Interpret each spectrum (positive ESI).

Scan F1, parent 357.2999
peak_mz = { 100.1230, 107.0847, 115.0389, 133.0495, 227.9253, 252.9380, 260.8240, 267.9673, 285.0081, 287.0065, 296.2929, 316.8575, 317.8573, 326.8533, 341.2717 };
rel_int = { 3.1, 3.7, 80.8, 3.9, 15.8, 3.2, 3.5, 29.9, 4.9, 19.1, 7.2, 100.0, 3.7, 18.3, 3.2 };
Ion formula probably C21H41O4+. Much of the strong signal is not assigned to this ion. Observed at 34.0 min.

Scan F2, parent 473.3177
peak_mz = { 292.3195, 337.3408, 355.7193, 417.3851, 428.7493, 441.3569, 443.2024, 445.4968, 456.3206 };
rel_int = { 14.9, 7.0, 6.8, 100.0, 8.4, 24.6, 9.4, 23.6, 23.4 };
Ion formula probably C29H46O3P+. This scan alone may not settle the call. Observed at 33.7 min.

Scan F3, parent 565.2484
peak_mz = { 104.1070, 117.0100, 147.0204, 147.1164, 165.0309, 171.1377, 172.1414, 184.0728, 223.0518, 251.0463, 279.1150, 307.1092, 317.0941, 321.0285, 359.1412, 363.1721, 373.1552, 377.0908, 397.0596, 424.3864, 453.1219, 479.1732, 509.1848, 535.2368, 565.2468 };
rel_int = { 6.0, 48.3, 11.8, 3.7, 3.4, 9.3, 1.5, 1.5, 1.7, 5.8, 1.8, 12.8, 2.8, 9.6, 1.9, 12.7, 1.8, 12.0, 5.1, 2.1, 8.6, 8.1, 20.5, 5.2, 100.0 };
Neutral losses: CH2O to 535.2368, C4H8 to 509.1848. Small ions: 147.1164 C11H15+, 104.1070 C5H14NO+. No formula scored well. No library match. Observed at 35.6 min.

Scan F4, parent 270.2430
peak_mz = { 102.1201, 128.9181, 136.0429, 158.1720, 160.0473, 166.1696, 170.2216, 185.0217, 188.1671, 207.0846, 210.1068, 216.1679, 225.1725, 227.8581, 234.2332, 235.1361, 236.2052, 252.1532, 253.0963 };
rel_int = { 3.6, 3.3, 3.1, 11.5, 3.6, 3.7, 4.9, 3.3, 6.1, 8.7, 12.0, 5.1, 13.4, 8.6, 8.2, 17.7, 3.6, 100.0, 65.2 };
Ion formula probably C16H32NO2+. Observed at 34.8 min.

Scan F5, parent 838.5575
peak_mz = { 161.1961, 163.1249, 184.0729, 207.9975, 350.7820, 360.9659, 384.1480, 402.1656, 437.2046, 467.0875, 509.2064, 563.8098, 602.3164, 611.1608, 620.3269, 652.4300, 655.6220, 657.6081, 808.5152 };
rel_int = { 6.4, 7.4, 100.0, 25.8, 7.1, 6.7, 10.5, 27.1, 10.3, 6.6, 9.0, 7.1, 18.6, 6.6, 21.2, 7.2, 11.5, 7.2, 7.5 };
assignment = ["", "", "C5H15NO4P+", "", "", "", "C22H25O4P+•", "C18H29NO7P+", "", "", "", "", "", "", "", "", "", "", "C44H75NO10P+"]
Ion formula probably C46H81NO10P+. Observed at 36.0 min.

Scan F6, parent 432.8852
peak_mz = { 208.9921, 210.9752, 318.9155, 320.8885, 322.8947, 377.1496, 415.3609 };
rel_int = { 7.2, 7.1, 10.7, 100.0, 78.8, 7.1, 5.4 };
Reads as inorganic or metal-containing ion. This scan alone may not settle the call. Observed at 34.9 min.

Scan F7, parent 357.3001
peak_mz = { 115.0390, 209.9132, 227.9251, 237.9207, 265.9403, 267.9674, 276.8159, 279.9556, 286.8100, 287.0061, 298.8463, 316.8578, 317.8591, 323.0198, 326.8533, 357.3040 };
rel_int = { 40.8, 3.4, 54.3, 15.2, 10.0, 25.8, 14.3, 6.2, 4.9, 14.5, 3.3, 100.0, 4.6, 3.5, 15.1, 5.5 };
Ion formula probably C21H41O4+. Much of the strong signal is not assigned to this ion. Observed at 35.0 min.

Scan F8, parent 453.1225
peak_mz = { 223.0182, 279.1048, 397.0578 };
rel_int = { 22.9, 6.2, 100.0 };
Tentative formulas, best first: C22H21N4O5S+ 0.29; C21H27O7P2+ 0.13. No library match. Observed at 33.5 min.

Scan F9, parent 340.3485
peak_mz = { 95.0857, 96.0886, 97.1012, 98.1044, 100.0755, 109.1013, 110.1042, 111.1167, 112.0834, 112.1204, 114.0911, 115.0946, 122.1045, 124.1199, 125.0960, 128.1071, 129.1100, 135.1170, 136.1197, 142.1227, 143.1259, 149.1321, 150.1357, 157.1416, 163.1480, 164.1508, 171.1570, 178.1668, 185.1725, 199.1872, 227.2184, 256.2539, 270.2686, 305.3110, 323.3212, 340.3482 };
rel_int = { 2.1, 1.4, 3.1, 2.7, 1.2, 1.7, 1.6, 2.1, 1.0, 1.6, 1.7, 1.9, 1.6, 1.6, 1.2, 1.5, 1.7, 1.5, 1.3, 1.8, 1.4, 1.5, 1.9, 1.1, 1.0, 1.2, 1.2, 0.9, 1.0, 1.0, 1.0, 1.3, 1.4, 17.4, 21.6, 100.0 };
Neutral losses: NH3 to 323.3212, H2O + NH3 to 305.3110. Small ions: 135.1170 C10H15+, 128.1071 C7H14NO+, 111.1167 C8H15+, 109.1013 C8H13+, 97.1012 C7H13+, 95.0857 C7H11+. No formula scored well. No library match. Observed at 34.5 min.

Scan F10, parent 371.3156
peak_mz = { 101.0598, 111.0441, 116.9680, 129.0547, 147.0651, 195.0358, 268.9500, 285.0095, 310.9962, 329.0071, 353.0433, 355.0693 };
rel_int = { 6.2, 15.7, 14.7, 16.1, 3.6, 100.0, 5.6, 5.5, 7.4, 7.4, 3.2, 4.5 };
Ion formula C22H43O4+; adduct and structure open. Much of the strong signal is not assigned to this ion. Observed at 34.9 min.

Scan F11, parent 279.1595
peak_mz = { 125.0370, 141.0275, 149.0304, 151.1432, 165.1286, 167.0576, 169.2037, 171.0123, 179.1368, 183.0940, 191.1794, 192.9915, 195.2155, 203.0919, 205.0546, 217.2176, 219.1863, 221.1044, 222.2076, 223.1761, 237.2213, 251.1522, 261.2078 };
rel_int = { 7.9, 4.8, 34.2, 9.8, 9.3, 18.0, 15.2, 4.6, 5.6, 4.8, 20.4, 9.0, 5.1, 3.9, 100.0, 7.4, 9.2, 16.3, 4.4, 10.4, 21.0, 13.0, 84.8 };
Ion formula C16H23O4+; adduct and structure open. This scan alone may not settle the call. Much of the strong signal is not assigned to this ion. Observed at 35.3 min.

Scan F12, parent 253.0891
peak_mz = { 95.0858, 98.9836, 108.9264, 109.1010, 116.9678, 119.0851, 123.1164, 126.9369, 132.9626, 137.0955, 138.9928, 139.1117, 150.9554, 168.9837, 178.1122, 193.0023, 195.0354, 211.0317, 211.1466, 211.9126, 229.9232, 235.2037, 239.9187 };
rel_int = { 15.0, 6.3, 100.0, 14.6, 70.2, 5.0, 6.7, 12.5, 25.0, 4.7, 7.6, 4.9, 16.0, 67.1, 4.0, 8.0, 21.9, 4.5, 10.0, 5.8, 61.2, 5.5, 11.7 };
Small ions: 123.1164 C9H15+, 119.0851 C9H11+, 109.1010 C8H13+, 95.0858 C7H11+. No formula scored well. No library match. Observed at 35.4 min.

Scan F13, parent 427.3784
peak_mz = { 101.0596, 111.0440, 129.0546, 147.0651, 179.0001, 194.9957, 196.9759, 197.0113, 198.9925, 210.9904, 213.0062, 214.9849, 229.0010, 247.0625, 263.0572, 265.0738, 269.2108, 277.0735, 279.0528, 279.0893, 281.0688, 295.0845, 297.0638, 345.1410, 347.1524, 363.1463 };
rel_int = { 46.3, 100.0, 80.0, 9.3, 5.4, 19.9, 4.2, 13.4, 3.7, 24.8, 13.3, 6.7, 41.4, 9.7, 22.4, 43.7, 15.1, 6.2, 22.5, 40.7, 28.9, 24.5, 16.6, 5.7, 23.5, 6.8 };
Likely formula C26H50O4 ([M+H]+, ion C26H51O4+). Observed at 35.3 min.

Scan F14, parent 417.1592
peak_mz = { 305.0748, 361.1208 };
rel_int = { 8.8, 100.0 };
Ion formula probably C19H31O6P2+. This scan alone may not settle the call. Much of the strong signal is not assigned to this ion. Observed at 33.8 min.

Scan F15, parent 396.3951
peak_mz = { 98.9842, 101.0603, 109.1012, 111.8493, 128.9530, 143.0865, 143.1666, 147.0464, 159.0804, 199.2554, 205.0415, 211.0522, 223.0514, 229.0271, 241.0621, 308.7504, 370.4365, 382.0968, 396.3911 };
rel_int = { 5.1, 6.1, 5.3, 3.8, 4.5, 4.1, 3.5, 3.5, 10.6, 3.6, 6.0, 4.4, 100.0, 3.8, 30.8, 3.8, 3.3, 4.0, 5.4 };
Small ions: 109.1012 C8H13+, 101.0603 C5H9O2+. No formula scored well. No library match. Observed at 34.4 min.

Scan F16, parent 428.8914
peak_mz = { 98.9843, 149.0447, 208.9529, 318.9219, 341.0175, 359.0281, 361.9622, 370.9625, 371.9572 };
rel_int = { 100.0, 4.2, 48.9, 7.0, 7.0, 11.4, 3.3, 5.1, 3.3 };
Ion formula C9H16Cl6O4P+; adduct and structure open. Observed at 35.3 min.

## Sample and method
Sample origin: Homo sapiens
Mass spectrometer: LTQ Orbitrap Velos
Preparation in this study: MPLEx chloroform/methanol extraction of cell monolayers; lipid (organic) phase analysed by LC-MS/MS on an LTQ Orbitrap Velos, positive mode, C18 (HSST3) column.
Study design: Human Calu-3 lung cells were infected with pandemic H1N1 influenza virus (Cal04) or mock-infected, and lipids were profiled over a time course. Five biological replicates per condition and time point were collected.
Run details: treatment: mock infection; time: 7 h; extract: MPLEx chloroform/methanol, organic phase (lipids); method: lipidomics LC-MS/MS, positive mode, C18 column, LTQ Orbitrap Velos; strain: Calu-3; material: cultured lung cells, lipid extract
Title: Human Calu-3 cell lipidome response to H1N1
